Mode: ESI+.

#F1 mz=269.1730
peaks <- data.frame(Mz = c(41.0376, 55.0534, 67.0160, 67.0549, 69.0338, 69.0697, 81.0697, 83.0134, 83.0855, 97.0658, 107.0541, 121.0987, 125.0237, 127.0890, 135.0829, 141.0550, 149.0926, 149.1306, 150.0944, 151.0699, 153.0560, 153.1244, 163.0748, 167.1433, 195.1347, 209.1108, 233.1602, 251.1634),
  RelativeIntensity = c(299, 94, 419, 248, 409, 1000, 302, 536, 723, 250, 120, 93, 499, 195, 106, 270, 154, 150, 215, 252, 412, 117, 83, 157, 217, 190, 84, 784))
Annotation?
Tentative composition C15H25O4+. (p = 0.53). RT = 344 s.
Peak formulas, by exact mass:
- 41.0376 C3H5+
- 55.0534 C4H7+
- 67.0549 C5H7+
- 69.0338 C4H5O+
- 69.0697 C5H9+
- 81.0697 C6H9+
- 83.0134 C4H3O2+
- 83.0855 C6H11+
- 125.0237 C6H5O3+
- 141.0550 C7H9O3+
- 167.1433 C11H19O+
- 251.1634 C15H23O3+ loss of H2O

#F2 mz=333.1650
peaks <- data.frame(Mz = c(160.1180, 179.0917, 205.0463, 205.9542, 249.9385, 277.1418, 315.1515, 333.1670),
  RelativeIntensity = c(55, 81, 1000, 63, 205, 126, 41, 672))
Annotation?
Ion C17H26NaO5+, likely [M+Na]+ of C17H26O5; structure open. Another ion of the same compound would help confirm this. (p = 0.83). RT = 348 s.
Peak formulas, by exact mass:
- 179.0917 C7H15O5+
- 205.0463 C9H10NaO4+
- 277.1418 C14H22NaO4+ loss of C3H4O
- 333.1670 C17H26NaO5+ (precursor)

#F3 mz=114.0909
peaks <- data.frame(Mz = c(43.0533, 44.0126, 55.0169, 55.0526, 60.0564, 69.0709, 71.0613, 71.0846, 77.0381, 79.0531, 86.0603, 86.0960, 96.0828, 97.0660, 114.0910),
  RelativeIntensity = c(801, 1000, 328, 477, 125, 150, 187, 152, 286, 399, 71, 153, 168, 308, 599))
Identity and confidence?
Likely Caprolactam, OC1=NCCCCC1 (C6H11NO, [M+H]+). Class: Lactams. A better scan would help confirm this. (p = 0.75). RT = 518 s.
Chance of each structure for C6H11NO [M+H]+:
- Caprolactam, OC1=NCCCCC1 (75%)
- other (25%)
Peak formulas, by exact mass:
- 43.0533 C3H7+ loss of C3H5NO
- 44.0126 CH2NO+ loss of C5H10
- 55.0169 C3H3O+ loss of C3H9N
- 71.0846 C5H11+ loss of HNCO
- 86.0603 C4H8NO+ loss of C2H4
- 86.0960 C5H12N+ loss of CO
- 114.0910 C6H12NO+ (precursor)

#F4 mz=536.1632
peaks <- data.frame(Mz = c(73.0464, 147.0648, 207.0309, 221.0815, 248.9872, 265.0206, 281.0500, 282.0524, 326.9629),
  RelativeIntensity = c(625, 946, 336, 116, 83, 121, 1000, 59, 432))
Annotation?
Reads as siloxane background ion. (p = 0.95). RT = 616 s

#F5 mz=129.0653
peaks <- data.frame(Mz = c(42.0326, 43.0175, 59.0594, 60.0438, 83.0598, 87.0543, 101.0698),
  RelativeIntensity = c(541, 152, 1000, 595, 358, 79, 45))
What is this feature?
Tentative composition C5H9N2O2+. The call may need more than this one scan. (p = 0.84). RT = 755 s.
Peak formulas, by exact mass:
- 43.0175 C2H3O+ loss of C3H6N2O
- 59.0594 C2H7N2+ loss of C3H2O2
- 60.0438 C2H6NO+ loss of C3H3NO
- 83.0598 C4H7N2+ loss of CH2O2
- 87.0543 C3H7N2O+ loss of C2H2O

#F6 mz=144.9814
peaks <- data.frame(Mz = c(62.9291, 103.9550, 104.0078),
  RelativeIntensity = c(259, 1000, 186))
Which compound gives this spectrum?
Reads as inorganic or metal-containing ion. (p = 0.80). RT = 809 s

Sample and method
Species: Penicillium atrosanguineum
Acquired on: 6545 Q-TOF LC/MS
Preparation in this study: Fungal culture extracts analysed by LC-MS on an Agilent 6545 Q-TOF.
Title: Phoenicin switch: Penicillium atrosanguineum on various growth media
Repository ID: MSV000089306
